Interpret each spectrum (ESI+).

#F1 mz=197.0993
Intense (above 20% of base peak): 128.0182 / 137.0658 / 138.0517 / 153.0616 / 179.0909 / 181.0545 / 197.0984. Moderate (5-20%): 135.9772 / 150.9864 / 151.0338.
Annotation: Tentative composition C6H14N4NaO2+. This scan alone may not settle the call. Observed at 0.3 min.

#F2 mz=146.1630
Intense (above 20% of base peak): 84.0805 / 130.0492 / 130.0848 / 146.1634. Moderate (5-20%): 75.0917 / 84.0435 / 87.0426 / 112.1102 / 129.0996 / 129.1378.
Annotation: The ion is C7H20N3+. Observed at 0.3 min.

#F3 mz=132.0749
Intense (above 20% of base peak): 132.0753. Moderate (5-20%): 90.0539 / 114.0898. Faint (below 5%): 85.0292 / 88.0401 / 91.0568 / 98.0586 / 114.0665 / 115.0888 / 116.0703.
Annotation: Tentatively Creatine, CN(CC(=O)O)C(=N)N or a related isomer (C4H9N3O2, [M+H]+). Class: Carboxylic acids and derivatives. (p = 0.54). Observed at 0.3 min.
Candidates for C4H9N3O2 [M+H]+, with the chance of each: Creatine, CN(CC(=O)O)C(=N)N (0.47); 2-carbamimidamidopropanoic acid, CC(NC(=N)N)C(=O)O (0.03); not listed (0.50)
Fragment ions: 132.0753 = C4H10N3O2+ precursor; 114.0665 = C4H8N3O+; 90.0539 = C3H8NO2+; 88.0401 = C3H6NO2+

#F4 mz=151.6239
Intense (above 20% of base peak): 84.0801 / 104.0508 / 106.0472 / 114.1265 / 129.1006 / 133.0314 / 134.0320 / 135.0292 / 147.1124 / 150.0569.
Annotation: No confident match or formula. Observed at 0.3 min.

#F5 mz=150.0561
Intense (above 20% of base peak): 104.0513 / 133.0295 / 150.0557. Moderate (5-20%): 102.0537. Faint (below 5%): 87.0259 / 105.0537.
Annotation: Mass differences fit NH3 to 133.0295, CH2O2 to 104.0513, CH4S to 102.0537. Low-mass fragments fit 102.0537 C4H8NO2+. Observed at 0.3 min.

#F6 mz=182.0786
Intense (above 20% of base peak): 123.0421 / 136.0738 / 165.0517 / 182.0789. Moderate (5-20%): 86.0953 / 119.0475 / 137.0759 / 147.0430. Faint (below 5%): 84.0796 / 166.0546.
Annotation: Mass differences fit NH3 to 165.0517, CH2O2 to 136.0738. Low-mass fragments fit 86.0953 C5H12N+, 84.0796 C5H10N+. Tentative formulas, best first: C7H13NNaO3+, score 0.35. Observed at 0.3 min.

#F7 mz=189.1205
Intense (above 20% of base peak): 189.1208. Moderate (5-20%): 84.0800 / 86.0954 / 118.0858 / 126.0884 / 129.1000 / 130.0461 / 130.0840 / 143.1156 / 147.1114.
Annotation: Mass differences fit CH2O2 to 143.1156, C3H9N to 130.0461, C2H4O2 to 129.1000. Low-mass fragments fit 147.1114 C6H15N2O2+, 86.0954 C5H12N+. Observed at 0.3 min.

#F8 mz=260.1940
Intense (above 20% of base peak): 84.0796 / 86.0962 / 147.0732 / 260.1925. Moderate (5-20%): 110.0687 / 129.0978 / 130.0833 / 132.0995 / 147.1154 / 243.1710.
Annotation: Low-mass fragments fit 86.0962 C5H12N+, 84.0796 C5H10N+. Observed at 0.5 min.

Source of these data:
Organism: Mus musculus
Acquired on: maXis
Preparation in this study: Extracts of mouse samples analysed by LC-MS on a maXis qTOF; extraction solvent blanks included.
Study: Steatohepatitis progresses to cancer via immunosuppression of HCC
